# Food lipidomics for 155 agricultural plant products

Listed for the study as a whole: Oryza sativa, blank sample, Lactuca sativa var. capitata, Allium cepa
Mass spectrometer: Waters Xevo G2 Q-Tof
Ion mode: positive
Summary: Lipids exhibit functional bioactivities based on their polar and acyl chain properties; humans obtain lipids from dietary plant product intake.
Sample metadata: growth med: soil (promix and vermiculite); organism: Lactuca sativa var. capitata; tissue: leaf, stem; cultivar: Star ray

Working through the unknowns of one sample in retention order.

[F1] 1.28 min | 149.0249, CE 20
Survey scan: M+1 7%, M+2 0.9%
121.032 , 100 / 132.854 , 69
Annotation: Composition C8H5O3+; not identified further. May be an in-source fragment.

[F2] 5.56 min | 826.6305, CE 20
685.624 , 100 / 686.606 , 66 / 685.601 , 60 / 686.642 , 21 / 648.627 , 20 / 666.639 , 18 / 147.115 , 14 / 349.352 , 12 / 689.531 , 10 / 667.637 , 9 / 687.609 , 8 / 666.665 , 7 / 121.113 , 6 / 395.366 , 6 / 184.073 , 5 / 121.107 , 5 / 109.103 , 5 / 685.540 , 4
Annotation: C47H89NO8P+; most likely C47H88NO8P as [M+H]+. No structure assigned.
Peak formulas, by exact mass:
  m/z 685.624 C42H86O4P+
  m/z 395.366 C29H47+
  m/z 184.073 C5H15NO4P+
  m/z 109.103 C8H13+

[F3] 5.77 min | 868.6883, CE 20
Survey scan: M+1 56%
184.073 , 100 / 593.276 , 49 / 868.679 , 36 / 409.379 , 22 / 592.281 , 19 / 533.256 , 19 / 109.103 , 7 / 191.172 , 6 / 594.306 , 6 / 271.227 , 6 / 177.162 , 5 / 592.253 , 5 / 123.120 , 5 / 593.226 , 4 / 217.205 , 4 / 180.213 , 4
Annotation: Tentatively the lipid PC 42:3 (C50H94NO8P, [M+H]+). This scan alone may not settle the call.
Peak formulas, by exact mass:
  m/z 868.679 C50H95NO8P+ (precursor)
  m/z 409.379 C30H49+
  m/z 271.227 C16H31O3+
  m/z 184.073 C5H15NO4P+
  m/z 177.162 C13H21+
  m/z 109.103 C8H13+

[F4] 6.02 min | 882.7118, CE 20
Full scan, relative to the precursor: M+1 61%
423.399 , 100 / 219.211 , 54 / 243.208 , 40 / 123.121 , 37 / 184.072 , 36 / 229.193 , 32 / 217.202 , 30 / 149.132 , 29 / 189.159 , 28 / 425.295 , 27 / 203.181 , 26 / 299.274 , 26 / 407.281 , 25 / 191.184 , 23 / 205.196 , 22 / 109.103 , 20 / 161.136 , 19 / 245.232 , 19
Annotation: By mass alone: 109.103 C8H13+. Formula: undetermined. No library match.
